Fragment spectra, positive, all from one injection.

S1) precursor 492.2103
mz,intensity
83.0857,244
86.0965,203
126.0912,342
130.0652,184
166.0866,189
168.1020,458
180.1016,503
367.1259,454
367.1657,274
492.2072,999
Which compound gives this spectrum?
Low-mass fragments fit 130.0652 C9H8N+, 126.0912 C7H12NO+, 86.0965 C5H12N+, 83.0857 C6H11+. Commonly read as 130.0652 (indole methylene), 86.0965 (leucine or isoleucine immonium), though other structures fit. Formula: undetermined. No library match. RT = 242 s

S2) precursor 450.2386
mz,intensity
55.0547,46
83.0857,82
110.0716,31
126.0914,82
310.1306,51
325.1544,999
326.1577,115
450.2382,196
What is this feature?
Best ion formula, uncertain: C26H32N3O4+. RT = 242 s.
Peak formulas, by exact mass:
450.2382 precursor
325.1544 C19H21N2O3+ (loss of C7H11NO)
126.0914 C7H12NO+
83.0857 C6H11+
55.0547 C4H7+

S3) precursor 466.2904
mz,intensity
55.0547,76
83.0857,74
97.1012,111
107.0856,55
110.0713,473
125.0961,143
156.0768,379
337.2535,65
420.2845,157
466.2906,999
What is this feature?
Best ion formula, uncertain: C24H40N3O6+. RT = 244 s.
Peak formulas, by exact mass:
466.2906 precursor
420.2845 C23H38N3O4+ (loss of CH2O2)
156.0768 C6H10N3O2+
125.0961 C8H13O+
110.0713 C5H8N3+
107.0856 C8H11+
97.1012 C7H13+
83.0857 C6H11+
55.0547 C4H7+

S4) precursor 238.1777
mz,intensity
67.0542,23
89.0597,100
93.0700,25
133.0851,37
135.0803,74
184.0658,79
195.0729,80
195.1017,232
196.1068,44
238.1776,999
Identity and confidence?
Composition C12H25NNaO2+; not identified further. This ion alone may not settle the call. RT = 245 s

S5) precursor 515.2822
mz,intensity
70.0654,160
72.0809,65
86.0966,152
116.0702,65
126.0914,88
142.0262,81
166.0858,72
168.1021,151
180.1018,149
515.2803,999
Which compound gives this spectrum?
Low-mass fragments fit 126.0914 C7H12NO+, 116.0702 C5H10NO2+, 86.0966 C5H12N+, 72.0809 C4H10N+, 70.0654 C4H8N+. Commonly read as 86.0966 (leucine or isoleucine immonium), 70.0654 (proline immonium), though other structures fit. Formula: undetermined. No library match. RT = 246 s

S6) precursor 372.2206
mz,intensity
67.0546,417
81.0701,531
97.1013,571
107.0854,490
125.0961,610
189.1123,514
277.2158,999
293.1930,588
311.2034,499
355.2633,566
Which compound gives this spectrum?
Ranked ion formulas (unconfirmed): C19H34NO4S+ (90% of fragment height). Top candidate: [M+H]+ of C19H33NO4S. Assuming C19H34NO4S+: fragment formulas: 311.2034 C18H31O2S+, 293.1930 C18H29OS+, 277.2158 C18H29O2+, 189.1123 C9H17O4+, 125.0961 C8H13O+, 107.0854 C8H11+, 97.1013 C7H13+, 81.0701 C6H9+, 67.0546 C5H7+. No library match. RT = 247 s

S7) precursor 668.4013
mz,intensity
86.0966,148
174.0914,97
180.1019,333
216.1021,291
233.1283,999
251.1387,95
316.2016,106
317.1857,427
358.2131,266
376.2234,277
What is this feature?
Low-mass fragments fit 86.0966 C5H12N+. Formula: undetermined. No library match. RT = 247 s

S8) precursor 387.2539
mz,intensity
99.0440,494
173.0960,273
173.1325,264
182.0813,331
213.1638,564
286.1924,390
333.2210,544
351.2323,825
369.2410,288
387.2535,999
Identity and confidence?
Losses from the precursor: 2 H2O to 351.2323. Low-mass fragments fit 173.1325 C13H17+, 99.0440 C5H7O2+. Formula: undetermined. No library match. RT = 248 s

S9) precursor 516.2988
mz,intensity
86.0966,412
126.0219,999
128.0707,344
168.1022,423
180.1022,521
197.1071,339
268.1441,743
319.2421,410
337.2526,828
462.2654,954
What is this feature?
Low-mass fragments fit 128.0707 C6H10NO2+, 86.0966 C5H12N+. Formula: undetermined. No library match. RT = 251 s

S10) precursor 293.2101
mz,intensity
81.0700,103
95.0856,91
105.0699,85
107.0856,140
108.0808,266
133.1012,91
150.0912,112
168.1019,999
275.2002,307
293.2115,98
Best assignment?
Composition C18H29O3+; not identified further. Much of the strong signal is not assigned to this ion. RT = 253 s

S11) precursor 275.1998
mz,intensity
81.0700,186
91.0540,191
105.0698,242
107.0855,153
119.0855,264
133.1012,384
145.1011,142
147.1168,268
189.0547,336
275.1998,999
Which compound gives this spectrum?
Low-mass fragments fit 147.1168 C11H15+, 145.1011 C11H13+, 133.1012 C10H13+, 119.0855 C9H11+, 107.0855 C8H11+, 105.0698 C8H9+, 91.0540 C7H7+, 81.0700 C6H9+. Commonly read as 91.0540 (benzyl or tropylium), though other structures fit. Formula: undetermined. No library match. RT = 253 s

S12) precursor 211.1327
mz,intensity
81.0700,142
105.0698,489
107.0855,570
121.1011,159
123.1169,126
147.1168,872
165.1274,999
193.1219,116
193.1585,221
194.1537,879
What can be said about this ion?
Likely formula C12H18O3 ([M+H]+, ion C12H19O3+). RT = 254 s.
Peak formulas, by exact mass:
193.1219 C12H17O2+ (loss of H2O)
165.1274 C11H17O+ (loss of CH2O2)
147.1168 C11H15+ (loss of CH2O2 + H2O)
123.1169 C9H15+ (loss of C3H4O3)
121.1011 C9H13+ (loss of C3H6O3)
107.0855 C8H11+ (loss of C4H8O3)
105.0698 C8H9+ (loss of C4H10O3)
81.0700 C6H9+ (loss of C6H10O3)

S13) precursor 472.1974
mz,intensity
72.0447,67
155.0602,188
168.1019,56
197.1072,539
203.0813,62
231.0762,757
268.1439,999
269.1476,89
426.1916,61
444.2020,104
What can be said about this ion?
Losses from the precursor: CO to 444.2020. Low-mass fragments fit 72.0447 C3H6NO+. Formula: undetermined. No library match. RT = 255 s

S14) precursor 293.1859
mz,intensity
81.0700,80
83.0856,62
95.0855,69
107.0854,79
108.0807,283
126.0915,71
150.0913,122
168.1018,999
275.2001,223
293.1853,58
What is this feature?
Composition C16H25N2O3+; not identified further. This scan alone may not settle the call. RT = 255 s.
Peak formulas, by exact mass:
293.1853 precursor
168.1018 C9H14NO2+ (loss of C7H11NO)
150.0913 C9H12NO+ (loss of C7H13NO2)
126.0915 C7H12NO+ (loss of C9H13NO2)
108.0807 C7H10N+ (loss of C9H15NO3)
107.0854 C8H11+ (loss of C8H14N2O3)
95.0855 C7H11+ (loss of C9H14N2O3)
83.0856 C6H11+
81.0700 C6H9+

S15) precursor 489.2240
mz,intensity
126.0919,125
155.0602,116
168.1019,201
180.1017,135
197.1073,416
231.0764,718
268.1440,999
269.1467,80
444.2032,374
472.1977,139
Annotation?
Losses from the precursor: NH3 to 472.1977, CH3NO to 444.2032. Low-mass fragments fit 126.0919 C7H12NO+. Formula: undetermined. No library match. RT = 255 s

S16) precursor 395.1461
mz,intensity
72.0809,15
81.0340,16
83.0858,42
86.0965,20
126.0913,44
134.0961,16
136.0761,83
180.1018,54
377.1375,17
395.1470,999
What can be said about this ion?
Low-mass fragments fit 136.0761 C8H10NO+, 134.0961 C9H12N+, 126.0913 C7H12NO+, 86.0965 C5H12N+, 83.0858 C6H11+, 81.0340 C5H5O+, 72.0809 C4H10N+. Commonly read as 136.0761 (tyrosine immonium), 86.0965 (leucine or isoleucine immonium), though other structures fit. Ranked ion formulas (unconfirmed): C18H23N2O8+ (80% of fragment height). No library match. RT = 257 s

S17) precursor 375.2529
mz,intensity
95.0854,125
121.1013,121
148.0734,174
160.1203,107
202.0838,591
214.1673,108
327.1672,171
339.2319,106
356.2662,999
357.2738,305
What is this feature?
Best ion formula, uncertain: C23H35O4+. Much of the strong signal is not assigned to this ion. RT = 257 s

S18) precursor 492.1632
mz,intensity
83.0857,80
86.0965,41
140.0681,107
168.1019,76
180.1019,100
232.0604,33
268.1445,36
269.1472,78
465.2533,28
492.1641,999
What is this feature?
Low-mass fragments fit 86.0965 C5H12N+, 83.0857 C6H11+. Commonly read as 86.0965 (leucine or isoleucine immonium), though other structures fit. Formula: undetermined. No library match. RT = 258 s

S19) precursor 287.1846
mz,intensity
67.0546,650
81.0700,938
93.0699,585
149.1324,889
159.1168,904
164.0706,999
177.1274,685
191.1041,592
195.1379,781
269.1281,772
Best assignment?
Low-mass fragments fit 159.1168 C12H15+, 149.1324 C11H17+, 93.0699 C7H9+, 81.0700 C6H9+, 67.0546 C5H7+. Formula: undetermined. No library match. RT = 260 s

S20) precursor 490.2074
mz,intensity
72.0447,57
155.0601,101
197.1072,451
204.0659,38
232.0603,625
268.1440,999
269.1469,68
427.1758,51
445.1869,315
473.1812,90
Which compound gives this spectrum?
Best ion formula, uncertain: C26H28N5O5+. RT = 261 s.
Peak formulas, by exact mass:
473.1812 C26H25N4O5+ (loss of NH3)
445.1869 C25H25N4O4+ (loss of CH3NO)
427.1758 C25H23N4O3+ (loss of CH5NO2)
268.1440 C16H18N3O+
232.0603 C12H10NO4+
197.1072 C13H13N2+
155.0601 C10H7N2+
72.0447 C3H6NO+

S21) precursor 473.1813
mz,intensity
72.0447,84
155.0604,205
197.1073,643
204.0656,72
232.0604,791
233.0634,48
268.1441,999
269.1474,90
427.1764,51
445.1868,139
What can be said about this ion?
Best ion formula, uncertain: C26H25N4O5+. This ion alone may not settle the call. RT = 261 s.
Peak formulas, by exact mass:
445.1868 C25H25N4O4+ (loss of CO)
427.1764 C25H23N4O3+ (loss of CH2O2)
268.1441 C16H18N3O+
232.0604 C12H10NO4+
204.0656 C11H10NO3+
197.1073 C13H13N2+
155.0604 C10H7N2+
72.0447 C3H6NO+

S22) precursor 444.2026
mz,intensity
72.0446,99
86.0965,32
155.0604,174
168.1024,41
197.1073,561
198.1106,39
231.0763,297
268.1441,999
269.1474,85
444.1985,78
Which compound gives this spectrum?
Low-mass fragments fit 72.0446 C3H6NO+. Formula: undetermined. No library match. RT = 261 s

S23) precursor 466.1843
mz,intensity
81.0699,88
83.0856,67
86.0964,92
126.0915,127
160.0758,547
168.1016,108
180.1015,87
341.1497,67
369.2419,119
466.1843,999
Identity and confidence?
Low-mass fragments fit 126.0915 C7H12NO+, 86.0964 C5H12N+, 83.0856 C6H11+, 81.0699 C6H9+. Commonly read as 86.0964 (leucine or isoleucine immonium), though other structures fit. Formula: undetermined. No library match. RT = 262 s

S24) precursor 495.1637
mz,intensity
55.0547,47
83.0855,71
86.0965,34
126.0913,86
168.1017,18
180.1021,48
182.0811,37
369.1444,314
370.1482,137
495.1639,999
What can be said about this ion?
Best ion formula, uncertain: C26H24N4NaO5+. This ion alone may not settle the call. RT = 263 s.
Peak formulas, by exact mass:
495.1639 precursor
182.0811 C9H12NO3+
180.1021 C10H14NO2+
168.1017 C9H14NO2+
126.0913 C7H12NO+
86.0965 C5H12N+
83.0855 C6H11+
55.0547 C4H7+

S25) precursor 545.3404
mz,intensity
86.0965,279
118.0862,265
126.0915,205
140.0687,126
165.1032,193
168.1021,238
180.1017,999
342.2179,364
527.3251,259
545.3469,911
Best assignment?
Low-mass fragments fit 126.0915 C7H12NO+, 118.0862 C5H12NO2+, 86.0965 C5H12N+. Commonly read as 86.0965 (leucine or isoleucine immonium), though other structures fit. Formula: undetermined. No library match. RT = 265 s

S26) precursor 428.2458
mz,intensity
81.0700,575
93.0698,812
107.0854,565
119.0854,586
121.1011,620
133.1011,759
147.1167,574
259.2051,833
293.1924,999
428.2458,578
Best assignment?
Ranked ion formulas (unconfirmed): C22H38NO5S+ (100% of fragment height). Assuming C22H38NO5S+: fragment formulas: 293.1924 C18H29OS+, 259.2051 C18H27O+, 147.1167 C11H15+, 133.1011 C10H13+, 121.1011 C9H13+, 119.0854 C9H11+, 107.0854 C8H11+, 93.0698 C7H9+, 81.0700 C6H9+. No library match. RT = 265 s

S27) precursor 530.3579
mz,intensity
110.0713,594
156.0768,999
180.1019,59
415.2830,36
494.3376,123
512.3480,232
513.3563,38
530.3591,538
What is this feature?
[M+H]+ of C30H47N3O5; probably His-CDCA, CC(CCC(=O)NC(Cc1cnc[nH]1)C(=O)O)C1CCC2C3C(O)CC4CC(O)CCC4(C)C3CCC12C or a near isomer. RT = 268 s.
Peak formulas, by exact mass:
530.3591 precursor
512.3480 C30H46N3O4+ (loss of H2O)
494.3376 C30H44N3O3+ (loss of 2 H2O)
180.1019 C10H14NO2+
156.0768 C6H10N3O2+
110.0713 C5H8N3+

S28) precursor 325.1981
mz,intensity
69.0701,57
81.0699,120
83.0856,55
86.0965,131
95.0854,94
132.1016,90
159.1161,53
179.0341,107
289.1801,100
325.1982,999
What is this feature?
Low-mass fragments fit 159.1161 C12H15+, 95.0854 C7H11+, 86.0965 C5H12N+, 83.0856 C6H11+, 81.0699 C6H9+, 69.0701 C5H9+. Commonly read as 86.0965 (leucine or isoleucine immonium), though other structures fit. Formula: undetermined. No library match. RT = 270 s

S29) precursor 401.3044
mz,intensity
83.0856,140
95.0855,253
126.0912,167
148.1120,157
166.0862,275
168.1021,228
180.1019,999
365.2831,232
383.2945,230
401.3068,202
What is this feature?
Likely formula C26H40O3 ([M+H]+, ion C26H41O3+). Much of the strong signal is not assigned to this ion. RT = 271 s

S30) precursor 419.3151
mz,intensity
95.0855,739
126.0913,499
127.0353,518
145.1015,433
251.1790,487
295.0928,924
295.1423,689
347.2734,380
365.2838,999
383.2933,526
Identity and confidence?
Best ion formula, uncertain: C26H43O4+. RT = 273 s.
Peak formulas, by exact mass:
383.2933 C26H39O2+ (loss of 2 H2O)
365.2838 C26H37O+ (loss of 3 H2O)
347.2734 C26H35+ (loss of H8O4)
145.1015 C11H13+
95.0855 C7H11+

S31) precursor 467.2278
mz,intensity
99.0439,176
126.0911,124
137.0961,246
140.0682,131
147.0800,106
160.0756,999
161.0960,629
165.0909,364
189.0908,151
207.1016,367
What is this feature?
Best ion formula, uncertain: C24H35O9+. RT = 274 s.
Peak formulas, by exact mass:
207.1016 C12H15O3+
189.0908 C12H13O2+
165.0909 C10H13O2+
161.0960 C11H13O+
147.0800 C10H11O+
137.0961 C9H13O+
99.0439 C5H7O2+

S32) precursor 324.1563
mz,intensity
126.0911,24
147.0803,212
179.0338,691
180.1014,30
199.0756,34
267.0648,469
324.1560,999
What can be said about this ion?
Likely formula C18H23NO3 ([M+Na]+, ion C18H23NNaO3+). This ion alone may not settle the call. RT = 275 s.
Peak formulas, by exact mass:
324.1560 precursor
199.0756 C13H11O2+ (loss of C5H12NNaO)
180.1014 C10H14NO2+ (loss of C8H9NaO)
179.0338 C10H6NNaO+•
147.0803 C10H11O+ (loss of C8H12NNaO2)

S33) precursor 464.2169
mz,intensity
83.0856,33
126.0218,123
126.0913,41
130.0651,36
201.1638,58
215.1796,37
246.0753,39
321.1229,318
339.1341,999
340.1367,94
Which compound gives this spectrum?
Best ion formula, uncertain: C26H30N3O5+. RT = 276 s.
Peak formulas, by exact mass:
339.1341 C19H19N2O4+ (loss of C7H11NO)
321.1229 C19H17N2O3+ (loss of C7H13NO2)
201.1638 C15H21+
126.0913 C7H12NO+

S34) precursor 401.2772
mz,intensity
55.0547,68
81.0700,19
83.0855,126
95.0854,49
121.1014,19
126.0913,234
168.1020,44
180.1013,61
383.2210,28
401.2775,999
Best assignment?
Likely formula C22H38N2O3 ([M+Na]+, ion C22H38N2NaO3+). This ion alone may not settle the call. RT = 276 s.
Peak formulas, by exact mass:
401.2775 precursor
180.1013 C10H14NO2+
168.1020 C9H14NO2+
126.0913 C7H12NO+
121.1014 C9H13+
95.0854 C7H11+
83.0855 C6H11+
81.0700 C6H9+
55.0547 C4H7+

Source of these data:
Species: Homo sapiens
MS platform: Q Exactive
Study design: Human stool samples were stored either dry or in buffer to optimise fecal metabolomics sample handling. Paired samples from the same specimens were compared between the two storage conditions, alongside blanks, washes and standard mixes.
Sample: method: C18 RP UHPLC positive, Q Exactive; treatment: stored in buffer; material: stool
Project: Neurogerm Core buffer-stored samples.
